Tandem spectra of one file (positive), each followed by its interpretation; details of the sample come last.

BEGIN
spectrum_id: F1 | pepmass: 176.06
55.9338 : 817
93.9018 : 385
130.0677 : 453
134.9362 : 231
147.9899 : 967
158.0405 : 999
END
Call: Reads as inorganic or metal-containing ion. A better scan would help confirm this. It comes off at 285 s.

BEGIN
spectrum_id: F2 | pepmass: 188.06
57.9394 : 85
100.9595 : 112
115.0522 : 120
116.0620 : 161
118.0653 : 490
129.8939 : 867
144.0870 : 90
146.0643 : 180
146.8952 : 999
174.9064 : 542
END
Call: Reads as inorganic or metal-containing ion. It comes off at 288 s.

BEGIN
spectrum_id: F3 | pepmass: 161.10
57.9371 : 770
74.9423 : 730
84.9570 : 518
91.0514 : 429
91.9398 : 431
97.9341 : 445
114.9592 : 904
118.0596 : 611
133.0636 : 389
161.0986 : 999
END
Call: Reads as inorganic or metal-containing ion. A better scan would help confirm this. It comes off at 286 s.

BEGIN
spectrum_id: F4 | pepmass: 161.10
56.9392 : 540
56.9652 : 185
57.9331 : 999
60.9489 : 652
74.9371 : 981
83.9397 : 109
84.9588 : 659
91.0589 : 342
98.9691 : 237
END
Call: Reads as inorganic or metal-containing ion. A better scan would help confirm this. It comes off at 284 s.

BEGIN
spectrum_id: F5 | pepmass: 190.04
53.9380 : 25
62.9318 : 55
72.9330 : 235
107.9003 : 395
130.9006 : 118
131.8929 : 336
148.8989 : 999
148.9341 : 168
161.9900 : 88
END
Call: Reads as inorganic or metal-containing ion. It comes off at 286 s.

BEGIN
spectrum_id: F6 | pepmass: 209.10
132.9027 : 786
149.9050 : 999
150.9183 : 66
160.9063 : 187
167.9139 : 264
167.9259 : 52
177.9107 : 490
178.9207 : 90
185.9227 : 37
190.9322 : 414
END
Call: Reads as inorganic or metal-containing ion. The spectrum may be mixed. It comes off at 285 s.

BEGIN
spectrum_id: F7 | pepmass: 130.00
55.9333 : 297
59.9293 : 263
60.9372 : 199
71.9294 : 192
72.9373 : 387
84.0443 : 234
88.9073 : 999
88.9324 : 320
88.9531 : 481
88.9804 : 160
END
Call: Reads as inorganic or metal-containing ion. It comes off at 285 s.

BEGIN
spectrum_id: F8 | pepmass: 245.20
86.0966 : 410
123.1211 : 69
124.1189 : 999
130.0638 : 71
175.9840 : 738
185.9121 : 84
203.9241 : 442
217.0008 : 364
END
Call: Reads as inorganic or metal-containing ion. A better scan would help confirm this. It comes off at 285 s.

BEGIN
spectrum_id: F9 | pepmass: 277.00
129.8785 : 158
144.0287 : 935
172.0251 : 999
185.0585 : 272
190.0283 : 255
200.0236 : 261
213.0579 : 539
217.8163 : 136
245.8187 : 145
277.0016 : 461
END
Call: Reads as inorganic or metal-containing ion. A better scan would help confirm this. It comes off at 284 s.

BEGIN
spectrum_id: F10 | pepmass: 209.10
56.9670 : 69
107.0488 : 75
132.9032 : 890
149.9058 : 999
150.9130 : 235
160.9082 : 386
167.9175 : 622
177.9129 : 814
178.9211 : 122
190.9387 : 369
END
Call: Reads as inorganic or metal-containing ion. It comes off at 287 s.

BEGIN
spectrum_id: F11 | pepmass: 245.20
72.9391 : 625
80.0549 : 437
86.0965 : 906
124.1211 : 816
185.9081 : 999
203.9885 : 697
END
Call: Reads as inorganic or metal-containing ion. A better scan would help confirm this. It comes off at 287 s.

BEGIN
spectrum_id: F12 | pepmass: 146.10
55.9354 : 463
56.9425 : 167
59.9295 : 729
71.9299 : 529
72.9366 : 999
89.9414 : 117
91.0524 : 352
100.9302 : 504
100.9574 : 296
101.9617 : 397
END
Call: Reads as inorganic or metal-containing ion. It comes off at 284 s.

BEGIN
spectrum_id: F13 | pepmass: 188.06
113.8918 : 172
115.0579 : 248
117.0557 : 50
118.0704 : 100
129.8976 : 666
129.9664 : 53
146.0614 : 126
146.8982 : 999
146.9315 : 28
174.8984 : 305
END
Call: Reads as inorganic or metal-containing ion. It comes off at 283 s.

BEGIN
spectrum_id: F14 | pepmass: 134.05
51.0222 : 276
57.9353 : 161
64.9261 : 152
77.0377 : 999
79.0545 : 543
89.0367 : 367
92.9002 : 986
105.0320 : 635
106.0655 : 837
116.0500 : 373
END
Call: Reads as inorganic or metal-containing ion. A better scan would help confirm this. It comes off at 283 s.

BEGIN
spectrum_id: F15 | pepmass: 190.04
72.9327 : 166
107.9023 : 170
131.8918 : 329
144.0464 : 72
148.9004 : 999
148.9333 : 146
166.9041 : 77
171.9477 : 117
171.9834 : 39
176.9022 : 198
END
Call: Reads as inorganic or metal-containing ion. It comes off at 288 s.

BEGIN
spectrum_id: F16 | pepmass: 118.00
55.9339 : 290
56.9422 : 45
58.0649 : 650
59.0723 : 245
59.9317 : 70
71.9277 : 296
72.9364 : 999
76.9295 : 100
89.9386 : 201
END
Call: Reads as inorganic or metal-containing ion. It comes off at 284 s.

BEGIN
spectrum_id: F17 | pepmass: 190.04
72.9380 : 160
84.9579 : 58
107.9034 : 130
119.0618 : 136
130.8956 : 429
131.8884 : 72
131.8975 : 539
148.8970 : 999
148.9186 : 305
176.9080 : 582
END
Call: Reads as inorganic or metal-containing ion. It comes off at 283 s.

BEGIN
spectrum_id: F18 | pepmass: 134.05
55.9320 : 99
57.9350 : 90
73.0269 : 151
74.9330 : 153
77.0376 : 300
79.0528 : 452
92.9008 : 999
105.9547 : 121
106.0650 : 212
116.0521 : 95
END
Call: Reads as inorganic or metal-containing ion. A better scan would help confirm this. It comes off at 288 s.

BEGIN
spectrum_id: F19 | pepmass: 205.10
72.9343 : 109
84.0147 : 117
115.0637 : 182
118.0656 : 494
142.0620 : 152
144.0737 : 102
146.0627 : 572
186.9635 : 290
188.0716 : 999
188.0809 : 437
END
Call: Not annotated. It comes off at 284 s.

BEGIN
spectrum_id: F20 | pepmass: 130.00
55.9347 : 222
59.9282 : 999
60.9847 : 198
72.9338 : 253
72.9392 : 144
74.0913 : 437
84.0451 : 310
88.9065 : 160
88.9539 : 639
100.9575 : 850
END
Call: Reads as inorganic or metal-containing ion. It comes off at 287 s.

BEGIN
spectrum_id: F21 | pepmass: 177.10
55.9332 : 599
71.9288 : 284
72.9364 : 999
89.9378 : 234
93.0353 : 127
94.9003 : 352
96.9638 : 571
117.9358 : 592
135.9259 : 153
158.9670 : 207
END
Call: Reads as inorganic or metal-containing ion. The spectrum may be mixed. It comes off at 287 s.

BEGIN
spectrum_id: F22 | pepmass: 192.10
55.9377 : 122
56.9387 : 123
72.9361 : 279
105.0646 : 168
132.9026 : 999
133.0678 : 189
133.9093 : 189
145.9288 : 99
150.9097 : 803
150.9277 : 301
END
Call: Reads as inorganic or metal-containing ion. It comes off at 286 s.

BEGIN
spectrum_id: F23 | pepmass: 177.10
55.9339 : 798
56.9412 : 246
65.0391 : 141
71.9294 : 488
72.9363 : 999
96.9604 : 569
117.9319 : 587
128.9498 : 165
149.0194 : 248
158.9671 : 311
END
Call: Reads as inorganic or metal-containing ion. It comes off at 284 s.

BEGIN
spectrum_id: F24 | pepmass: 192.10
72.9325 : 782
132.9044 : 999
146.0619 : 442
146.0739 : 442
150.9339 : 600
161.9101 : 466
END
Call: Reads as inorganic or metal-containing ion. A better scan would help confirm this. It comes off at 284 s.

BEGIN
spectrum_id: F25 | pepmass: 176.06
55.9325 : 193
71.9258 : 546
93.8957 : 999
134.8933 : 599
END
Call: Reads as inorganic or metal-containing ion. A better scan would help confirm this. It comes off at 283 s.

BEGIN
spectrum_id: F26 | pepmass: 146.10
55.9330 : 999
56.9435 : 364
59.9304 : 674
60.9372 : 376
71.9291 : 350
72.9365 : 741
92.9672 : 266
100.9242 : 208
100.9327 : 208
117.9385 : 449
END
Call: Reads as inorganic or metal-containing ion. It comes off at 286 s.

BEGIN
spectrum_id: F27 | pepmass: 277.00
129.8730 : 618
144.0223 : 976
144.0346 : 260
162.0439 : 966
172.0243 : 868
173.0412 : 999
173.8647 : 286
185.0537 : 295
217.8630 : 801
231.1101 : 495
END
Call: Reads as inorganic or metal-containing ion. A better scan would help confirm this. It comes off at 287 s.

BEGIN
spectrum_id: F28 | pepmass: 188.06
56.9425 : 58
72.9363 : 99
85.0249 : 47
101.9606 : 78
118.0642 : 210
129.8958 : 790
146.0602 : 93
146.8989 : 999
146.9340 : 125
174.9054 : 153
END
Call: Reads as inorganic or metal-containing ion. It comes off at 286 s.

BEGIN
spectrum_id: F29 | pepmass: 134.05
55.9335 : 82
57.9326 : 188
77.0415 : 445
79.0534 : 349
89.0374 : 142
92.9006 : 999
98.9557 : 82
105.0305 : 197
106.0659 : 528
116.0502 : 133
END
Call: Reads as inorganic or metal-containing ion. A better scan would help confirm this. It comes off at 286 s.

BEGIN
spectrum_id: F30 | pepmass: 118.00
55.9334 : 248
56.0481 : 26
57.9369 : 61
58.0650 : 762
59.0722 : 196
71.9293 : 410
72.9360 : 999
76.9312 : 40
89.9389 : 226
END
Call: Reads as inorganic or metal-containing ion. It comes off at 287 s.

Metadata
Source: Mus musculus
Acquired on: ABI Sciex 5600 TripleTOF
Genotype: wild type
Material: serum
Treatment: untreated control
This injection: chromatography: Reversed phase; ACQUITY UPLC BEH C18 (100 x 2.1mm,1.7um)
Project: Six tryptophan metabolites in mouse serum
